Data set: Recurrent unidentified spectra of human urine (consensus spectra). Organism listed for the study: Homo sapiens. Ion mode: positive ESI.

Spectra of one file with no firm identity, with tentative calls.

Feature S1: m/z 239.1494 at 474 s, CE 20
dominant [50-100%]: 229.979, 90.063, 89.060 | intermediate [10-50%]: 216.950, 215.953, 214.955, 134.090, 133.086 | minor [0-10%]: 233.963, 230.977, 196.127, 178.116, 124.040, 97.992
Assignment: Likely formula C10H22O6 ([M+H]+, ion C10H23O6+). Some main peaks are unassigned, so the spectrum may be mixed.

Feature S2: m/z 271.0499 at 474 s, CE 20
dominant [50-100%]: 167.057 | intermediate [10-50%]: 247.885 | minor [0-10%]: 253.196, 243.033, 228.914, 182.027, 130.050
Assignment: Likely siloxane background ion.

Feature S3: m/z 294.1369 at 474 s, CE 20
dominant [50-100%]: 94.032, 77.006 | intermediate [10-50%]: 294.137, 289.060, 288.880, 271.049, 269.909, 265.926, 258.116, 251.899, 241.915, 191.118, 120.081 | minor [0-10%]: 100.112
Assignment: Precursor loses 2 H2O to 258.116. By mass alone: 120.081 C8H10N+, 100.112 C6H14N+. Ranked ion formulas (unconfirmed): C12H24NO5S+ (score 0.13, explains 39%).

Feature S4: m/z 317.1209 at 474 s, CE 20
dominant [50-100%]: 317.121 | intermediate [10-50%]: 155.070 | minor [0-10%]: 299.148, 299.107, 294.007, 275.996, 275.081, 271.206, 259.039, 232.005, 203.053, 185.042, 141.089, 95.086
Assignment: Likely formula C12H22O8 ([M+Na]+, ion C12H22NaO8+).

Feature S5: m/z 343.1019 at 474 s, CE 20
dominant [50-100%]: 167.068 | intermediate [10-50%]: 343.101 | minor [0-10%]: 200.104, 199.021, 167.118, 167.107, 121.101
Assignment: By mass alone: 167.107 C10H15O2+. Ranked ion formulas (unconfirmed): C14H16N4NaO5+ (score 0.09, explains 72%).

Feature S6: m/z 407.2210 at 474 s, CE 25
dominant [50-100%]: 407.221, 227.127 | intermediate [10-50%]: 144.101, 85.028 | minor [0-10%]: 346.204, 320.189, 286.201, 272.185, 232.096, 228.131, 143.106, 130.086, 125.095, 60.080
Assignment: Likely formula C18H34N2O6S ([M+H]+, ion C18H35N2O6S+).
Annotated peaks: 60.080: C3H10N+; 85.028: C4H5O2+; 125.095: C8H13O+; 130.086: C6H12NO2+; 143.106: C8H15O2+; 144.101: C7H14NO2+; 227.127: C12H19O4+; 272.185: C14H26NO4+; 286.201: C15H28NO4+; 320.189: C15H30NO4S+ loss of C3H5NO2; 407.221: precursor

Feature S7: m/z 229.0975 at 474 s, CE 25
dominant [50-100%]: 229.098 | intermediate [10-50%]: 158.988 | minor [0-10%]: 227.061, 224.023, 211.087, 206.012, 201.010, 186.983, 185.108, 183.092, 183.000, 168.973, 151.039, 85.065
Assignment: Ion formula probably C13H13N2O2+. This spectrum alone may not be enough to confirm it.

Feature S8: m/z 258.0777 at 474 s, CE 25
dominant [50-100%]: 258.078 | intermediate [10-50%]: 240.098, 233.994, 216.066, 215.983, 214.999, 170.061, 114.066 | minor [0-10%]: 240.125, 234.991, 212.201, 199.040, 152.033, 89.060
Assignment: Precursor loses C2H2O to 216.066. By mass alone: 89.060 C4H9O2+.

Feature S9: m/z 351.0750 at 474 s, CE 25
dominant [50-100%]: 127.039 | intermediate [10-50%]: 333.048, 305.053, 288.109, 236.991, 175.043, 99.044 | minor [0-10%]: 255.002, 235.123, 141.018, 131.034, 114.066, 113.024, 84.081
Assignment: Precursor loses C6H8O6 to 175.043. By mass alone: 141.018 C6H5O4+, 131.034 C5H7O4+, 127.039 C6H7O3+, 114.066 C4H8N3O+, 113.024 C5H5O3+, 99.044 C5H7O2+, 84.081 C5H10N+.

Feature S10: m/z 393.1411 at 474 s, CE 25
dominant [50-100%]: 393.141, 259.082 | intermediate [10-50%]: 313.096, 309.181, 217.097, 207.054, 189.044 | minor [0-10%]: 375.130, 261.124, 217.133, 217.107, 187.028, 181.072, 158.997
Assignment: Likely formula C17H20N4O7 ([M+H]+, ion C17H21N4O7+).
Annotated peaks: 207.054: C10H9NO4+•; 217.097: C12H13N2O2+; 217.107: C10H17O5+; 217.133: C13H17N2O+; 261.124: C14H17N2O3+; 375.130: C17H19N4O6+ loss of H2O; 393.141: precursor

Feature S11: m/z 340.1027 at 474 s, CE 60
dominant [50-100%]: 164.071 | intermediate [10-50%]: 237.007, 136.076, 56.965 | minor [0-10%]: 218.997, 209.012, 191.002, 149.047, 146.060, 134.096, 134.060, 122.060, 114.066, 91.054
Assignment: Likely formula C15H17NO8 ([M+H]+, ion C15H18NO8+).
Annotated peaks: 91.054: C7H7+; 122.060: C7H8NO+; 134.060: C8H8NO+; 134.096: C9H12N+; 136.076: C8H10NO+; 146.060: C9H8NO+; 164.071: C9H10NO2+

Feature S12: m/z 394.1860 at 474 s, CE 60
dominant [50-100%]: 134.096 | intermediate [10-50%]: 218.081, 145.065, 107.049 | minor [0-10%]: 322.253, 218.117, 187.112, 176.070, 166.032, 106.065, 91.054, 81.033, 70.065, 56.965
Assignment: Ion formula probably C20H28NO7+. This scan alone may not settle the call.
Annotated peaks: 70.065: C4H8N+; 81.033: C5H5O+; 91.054: C7H7+; 106.065: C7H8N+; 107.049: C7H7O+; 134.096: C9H12N+; 145.065: C10H9O+; 176.070: C10H10NO2+; 218.081: C12H12NO3+; 218.117: C13H16NO2+

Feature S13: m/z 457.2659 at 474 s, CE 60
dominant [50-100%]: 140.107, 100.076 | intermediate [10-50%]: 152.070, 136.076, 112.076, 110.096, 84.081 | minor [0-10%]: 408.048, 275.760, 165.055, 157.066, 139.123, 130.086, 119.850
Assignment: By mass alone: 152.070 C8H10NO2+, 140.107 C8H14NO+, 139.123 C8H15N2+, 136.076 C8H10NO+, 112.076 C6H10NO+, 110.096 C7H12N+, 100.076 C5H10NO+, 84.081 C5H10N+. Ranked ion formulas (unconfirmed): C21H37N4O7+ (score 0.18, explains 63%).

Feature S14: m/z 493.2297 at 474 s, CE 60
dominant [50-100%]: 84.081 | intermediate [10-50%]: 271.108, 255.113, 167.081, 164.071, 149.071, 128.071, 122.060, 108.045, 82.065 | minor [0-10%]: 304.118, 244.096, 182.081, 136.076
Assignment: Ion formula probably C23H33N4O8+.
Annotated peaks: 82.065: C5H8N+; 84.081: C5H10N+; 108.045: C6H6NO+; 122.060: C7H8NO+; 128.071: C6H10NO2+; 136.076: C8H10NO+; 149.071: C8H9N2O+; 164.071: C9H10NO2+; 167.081: C8H11N2O2+; 182.081: C9H12NO3+; 244.096: C14H14NO3+; 255.113: C15H15N2O2+; 271.108: C15H15N2O3+; 304.118: C16H18NO5+

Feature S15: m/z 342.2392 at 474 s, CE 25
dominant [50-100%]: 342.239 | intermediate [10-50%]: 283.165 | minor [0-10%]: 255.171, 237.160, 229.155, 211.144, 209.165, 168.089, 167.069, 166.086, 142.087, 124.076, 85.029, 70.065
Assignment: Likely formula C17H31N3O4 ([M+H]+, ion C17H32N3O4+).
Annotated peaks: 70.065: C4H8N+; 85.029: C4H5O2+; 124.076: C7H10NO+; 142.087: C7H12NO2+; 166.086: C9H12NO2+; 167.069: C7H9N3O2+•; 209.165: C12H21N2O+; 211.144: C11H19N2O2+; 229.155: C11H21N2O3+; 237.160: C13H21N2O2+; 255.171: C13H23N2O3+ loss of C4H9NO; 283.165: C14H23N2O4+ loss of C3H9N; 342.239: precursor
